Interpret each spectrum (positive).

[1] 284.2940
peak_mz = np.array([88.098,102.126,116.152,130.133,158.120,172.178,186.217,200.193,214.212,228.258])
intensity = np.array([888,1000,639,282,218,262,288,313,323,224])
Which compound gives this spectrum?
Ion formula probably C18H38NO+. Some main peaks are unassigned, so the spectrum may be mixed. Elutes at 14.1 min.

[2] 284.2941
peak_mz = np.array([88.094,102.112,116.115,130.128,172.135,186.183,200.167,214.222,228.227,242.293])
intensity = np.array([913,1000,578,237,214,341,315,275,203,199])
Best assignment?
Ion formula probably C18H38NO+. A better scan would help confirm this. Some main peaks are unassigned, so the spectrum may be mixed. Elutes at 14.1 min.

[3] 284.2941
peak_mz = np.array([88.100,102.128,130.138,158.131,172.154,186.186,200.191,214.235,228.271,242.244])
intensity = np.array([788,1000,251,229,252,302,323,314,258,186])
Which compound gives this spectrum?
Ion formula probably C18H38NO+. Some main peaks are unassigned, so the spectrum may be mixed. Elutes at 14.1 min.

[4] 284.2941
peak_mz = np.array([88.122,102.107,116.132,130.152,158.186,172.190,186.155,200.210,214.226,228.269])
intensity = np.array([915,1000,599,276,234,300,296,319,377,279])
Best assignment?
Ion formula probably C18H38NO+. Some main peaks are unassigned, so the spectrum may be mixed. Elutes at 14.1 min.

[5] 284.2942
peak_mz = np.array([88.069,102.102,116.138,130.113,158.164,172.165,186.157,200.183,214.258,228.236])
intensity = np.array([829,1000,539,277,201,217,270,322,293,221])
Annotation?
Ion formula probably C18H38NO+. Some main peaks are unassigned, so the spectrum may be mixed. Elutes at 14.2 min.

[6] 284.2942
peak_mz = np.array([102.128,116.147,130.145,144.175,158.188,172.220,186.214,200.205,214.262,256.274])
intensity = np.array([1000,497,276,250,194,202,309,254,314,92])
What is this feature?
Ion formula probably C18H38NO+. Some main peaks are unassigned, so the spectrum may be mixed. Elutes at 14.2 min.

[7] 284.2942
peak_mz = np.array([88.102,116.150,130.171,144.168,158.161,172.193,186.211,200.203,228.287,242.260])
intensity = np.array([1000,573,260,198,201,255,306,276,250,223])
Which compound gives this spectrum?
Ion formula probably C18H38NO+. A better scan would help confirm this. Some main peaks are unassigned, so the spectrum may be mixed. Elutes at 14.2 min.

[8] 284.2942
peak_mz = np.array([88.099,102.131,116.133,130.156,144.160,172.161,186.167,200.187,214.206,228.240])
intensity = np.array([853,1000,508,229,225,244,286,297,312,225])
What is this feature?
Ion formula probably C18H38NO+. A better scan would help confirm this. Some main peaks are unassigned, so the spectrum may be mixed. Elutes at 14.2 min.

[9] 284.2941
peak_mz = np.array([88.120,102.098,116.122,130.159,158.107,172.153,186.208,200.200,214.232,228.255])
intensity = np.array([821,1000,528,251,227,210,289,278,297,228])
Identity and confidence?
Ion formula probably C18H38NO+. Some main peaks are unassigned, so the spectrum may be mixed. Elutes at 14.2 min.

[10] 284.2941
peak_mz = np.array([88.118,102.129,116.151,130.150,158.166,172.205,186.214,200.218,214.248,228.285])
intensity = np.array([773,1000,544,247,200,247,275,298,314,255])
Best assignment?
Ion formula probably C18H38NO+. A better scan would help confirm this. Some main peaks are unassigned, so the spectrum may be mixed. Elutes at 14.2 min.

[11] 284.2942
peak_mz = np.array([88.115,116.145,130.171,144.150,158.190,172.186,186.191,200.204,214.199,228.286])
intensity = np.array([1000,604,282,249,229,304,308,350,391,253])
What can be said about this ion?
Ion formula probably C18H38NO+. Some main peaks are unassigned, so the spectrum may be mixed. Elutes at 14.3 min.

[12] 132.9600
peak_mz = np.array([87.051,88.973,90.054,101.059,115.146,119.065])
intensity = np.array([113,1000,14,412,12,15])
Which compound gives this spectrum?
Likely inorganic or metal-containing ion. A better scan would help confirm this. Elutes at 14.3 min.

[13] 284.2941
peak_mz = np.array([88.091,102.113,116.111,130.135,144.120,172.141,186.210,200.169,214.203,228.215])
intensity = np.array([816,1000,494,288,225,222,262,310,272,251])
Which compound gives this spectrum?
Ion formula probably C18H38NO+. A better scan would help confirm this. Some main peaks are unassigned, so the spectrum may be mixed. Elutes at 14.3 min.

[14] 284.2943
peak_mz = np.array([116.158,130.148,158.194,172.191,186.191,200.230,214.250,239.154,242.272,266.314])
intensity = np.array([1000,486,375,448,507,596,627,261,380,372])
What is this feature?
Ion formula probably C18H38NO+. Some main peaks are unassigned, so the spectrum may be mixed. Elutes at 14.3 min.

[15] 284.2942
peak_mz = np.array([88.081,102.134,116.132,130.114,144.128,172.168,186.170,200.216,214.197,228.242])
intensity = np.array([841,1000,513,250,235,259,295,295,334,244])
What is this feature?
Ion formula probably C18H38NO+. Some main peaks are unassigned, so the spectrum may be mixed. Elutes at 14.3 min.

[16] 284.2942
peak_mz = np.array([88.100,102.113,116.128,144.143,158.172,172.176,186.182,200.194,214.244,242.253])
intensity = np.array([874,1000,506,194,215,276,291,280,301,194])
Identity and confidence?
Ion formula probably C18H38NO+. Some main peaks are unassigned, so the spectrum may be mixed. Elutes at 14.3 min.

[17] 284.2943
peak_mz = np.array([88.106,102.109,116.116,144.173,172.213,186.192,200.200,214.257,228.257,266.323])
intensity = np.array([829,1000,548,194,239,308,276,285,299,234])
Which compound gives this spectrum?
Ion formula probably C18H38NO+. Some main peaks are unassigned, so the spectrum may be mixed. Elutes at 14.3 min.

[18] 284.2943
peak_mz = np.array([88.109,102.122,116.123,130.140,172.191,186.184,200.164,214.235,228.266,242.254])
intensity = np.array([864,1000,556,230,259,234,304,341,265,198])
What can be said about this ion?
Ion formula probably C18H38NO+. Some main peaks are unassigned, so the spectrum may be mixed. Elutes at 14.4 min.

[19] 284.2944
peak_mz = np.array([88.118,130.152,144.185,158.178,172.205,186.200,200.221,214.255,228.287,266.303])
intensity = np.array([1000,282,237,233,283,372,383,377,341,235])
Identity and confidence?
Ion formula probably C18H38NO+. A better scan would help confirm this. Some main peaks are unassigned, so the spectrum may be mixed. Elutes at 14.4 min.

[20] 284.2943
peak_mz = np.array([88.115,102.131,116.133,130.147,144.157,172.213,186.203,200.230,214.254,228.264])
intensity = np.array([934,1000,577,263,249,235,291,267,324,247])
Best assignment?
Ion formula probably C18H38NO+. Some main peaks are unassigned, so the spectrum may be mixed. Elutes at 14.4 min.

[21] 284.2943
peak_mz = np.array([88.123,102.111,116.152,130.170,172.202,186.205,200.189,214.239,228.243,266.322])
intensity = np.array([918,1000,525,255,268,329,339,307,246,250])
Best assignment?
Ion formula probably C18H38NO+. Some main peaks are unassigned, so the spectrum may be mixed. Elutes at 14.4 min.

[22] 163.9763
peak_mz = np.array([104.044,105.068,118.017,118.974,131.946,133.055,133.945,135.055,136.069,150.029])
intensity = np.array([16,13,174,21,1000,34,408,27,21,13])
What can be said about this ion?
Likely inorganic or metal-containing ion. A better scan would help confirm this. Elutes at 15.2 min.

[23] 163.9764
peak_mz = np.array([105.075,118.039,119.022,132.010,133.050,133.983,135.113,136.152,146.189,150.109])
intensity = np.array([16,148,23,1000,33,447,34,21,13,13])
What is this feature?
Likely inorganic or metal-containing ion. A better scan would help confirm this. Elutes at 15.2 min.

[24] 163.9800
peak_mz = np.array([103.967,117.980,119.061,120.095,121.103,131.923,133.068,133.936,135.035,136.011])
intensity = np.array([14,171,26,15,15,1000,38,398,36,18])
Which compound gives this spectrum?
Likely inorganic or metal-containing ion. A better scan would help confirm this. Elutes at 15.2 min.

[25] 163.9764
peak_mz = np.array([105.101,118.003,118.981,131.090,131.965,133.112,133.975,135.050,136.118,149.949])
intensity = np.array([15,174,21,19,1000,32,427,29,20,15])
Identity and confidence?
Likely inorganic or metal-containing ion. A better scan would help confirm this. Elutes at 15.3 min.

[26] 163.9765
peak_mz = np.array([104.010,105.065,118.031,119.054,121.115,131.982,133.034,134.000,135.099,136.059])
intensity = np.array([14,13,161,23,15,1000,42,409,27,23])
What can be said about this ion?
Likely inorganic or metal-containing ion. A better scan would help confirm this. Elutes at 15.3 min.

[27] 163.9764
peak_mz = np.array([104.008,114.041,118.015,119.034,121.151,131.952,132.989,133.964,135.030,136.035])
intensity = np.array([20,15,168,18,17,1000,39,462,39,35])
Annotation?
Likely inorganic or metal-containing ion. Elutes at 15.3 min.

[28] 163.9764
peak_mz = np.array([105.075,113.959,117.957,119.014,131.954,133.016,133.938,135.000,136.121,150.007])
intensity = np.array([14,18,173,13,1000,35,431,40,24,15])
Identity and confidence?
Likely inorganic or metal-containing ion. A better scan would help confirm this. Elutes at 15.3 min.

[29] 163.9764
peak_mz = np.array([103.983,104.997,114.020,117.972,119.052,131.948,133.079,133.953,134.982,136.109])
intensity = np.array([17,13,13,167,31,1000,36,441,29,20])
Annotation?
Likely inorganic or metal-containing ion. A better scan would help confirm this. Elutes at 15.3 min.

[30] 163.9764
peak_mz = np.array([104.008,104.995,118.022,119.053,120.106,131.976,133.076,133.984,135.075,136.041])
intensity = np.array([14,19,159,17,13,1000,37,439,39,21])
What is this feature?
Likely inorganic or metal-containing ion. A better scan would help confirm this. Elutes at 15.3 min.

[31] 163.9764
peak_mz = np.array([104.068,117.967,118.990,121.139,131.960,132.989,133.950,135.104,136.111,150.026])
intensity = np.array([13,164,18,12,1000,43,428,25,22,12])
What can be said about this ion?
Likely inorganic or metal-containing ion. A better scan would help confirm this. Elutes at 15.4 min.

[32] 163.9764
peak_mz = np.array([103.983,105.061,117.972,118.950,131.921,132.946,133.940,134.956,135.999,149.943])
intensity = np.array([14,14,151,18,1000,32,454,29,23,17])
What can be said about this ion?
Likely inorganic or metal-containing ion. A better scan would help confirm this. Elutes at 15.4 min.

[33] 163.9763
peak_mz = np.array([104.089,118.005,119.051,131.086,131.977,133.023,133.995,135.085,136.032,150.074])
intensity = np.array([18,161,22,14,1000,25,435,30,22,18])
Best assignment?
Likely inorganic or metal-containing ion. A better scan would help confirm this. Elutes at 15.4 min.

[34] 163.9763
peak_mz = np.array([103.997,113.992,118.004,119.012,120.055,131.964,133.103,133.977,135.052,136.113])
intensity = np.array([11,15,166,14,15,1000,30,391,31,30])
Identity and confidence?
Likely inorganic or metal-containing ion. A better scan would help confirm this. Elutes at 15.4 min.

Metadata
Instrument: LTQ Orbitrap Velos (Thermo Scientific)
Run type: pooled QC
Dataset: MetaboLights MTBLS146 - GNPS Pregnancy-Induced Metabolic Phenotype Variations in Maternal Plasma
Tags: Homo sapiens
Accession: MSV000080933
